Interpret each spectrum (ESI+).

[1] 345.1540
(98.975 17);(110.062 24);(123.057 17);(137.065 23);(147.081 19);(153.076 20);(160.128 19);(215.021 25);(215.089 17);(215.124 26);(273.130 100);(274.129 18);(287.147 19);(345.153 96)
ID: Formula: undetermined. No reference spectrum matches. RT 3.6 min.

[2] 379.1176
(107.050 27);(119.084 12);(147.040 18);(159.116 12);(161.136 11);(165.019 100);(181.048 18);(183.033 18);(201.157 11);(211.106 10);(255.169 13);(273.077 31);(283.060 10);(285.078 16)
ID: Likely formula C22H18O6 ([M+H]+, ion C22H19O6+). Estimated probability 0.78. RT 5.5 min.
Candidates for C22H18O6 [M+H]+, with the chance of each: 0.10 Phelligrin A, O=C1CC(c2ccc(O)cc2)Oc2cc(O)c(Cc3ccccc3O)c(O)c21; 0.07 O=C1CC(c2ccc(O)cc2)Oc2c(Cc3ccc(O)cc3)c(O)cc(O)c21; 0.03 O=C1CC(c2ccccc2)Oc2cc(O)c(Cc3cccc(O)c3O)c(O)c21; 0.03 O=C1CC(c2ccc(O)cc2)Oc2c(Cc3ccccc3O)c(O)cc(O)c21 (in silico); 0.77 none of these
Peaks: 107.050 C7H7O+; 165.019 C8H5O4+; 181.048 C9H9O4+; 273.077 C15H13O5+; 283.060 C16H11O5+ loss of C6H8O

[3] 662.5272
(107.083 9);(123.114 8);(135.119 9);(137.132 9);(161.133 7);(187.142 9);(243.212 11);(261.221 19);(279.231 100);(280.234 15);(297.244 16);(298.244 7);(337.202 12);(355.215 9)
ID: Low-mass fragments fit 161.133 C12H17+, 137.132 C10H17+. Formula: undetermined. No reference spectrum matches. RT 6.7 min.

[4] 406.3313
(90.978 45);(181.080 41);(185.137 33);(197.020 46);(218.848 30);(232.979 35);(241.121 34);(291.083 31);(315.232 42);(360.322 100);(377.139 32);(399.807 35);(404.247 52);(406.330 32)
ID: Tentative composition C25H44NO3+. Some main peaks are unassigned, so the spectrum may be mixed. RT 13.8 min.

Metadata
Species: Mus musculus
MS platform: maXis
This injection: method: C18 reverse phase, positive ESI LC-MS/MS; treatment: 6SL in drinking water; treatment stage: Pre-treatment; time: d2 before treamtent; material: feces
Tags: Metabolomics
Repository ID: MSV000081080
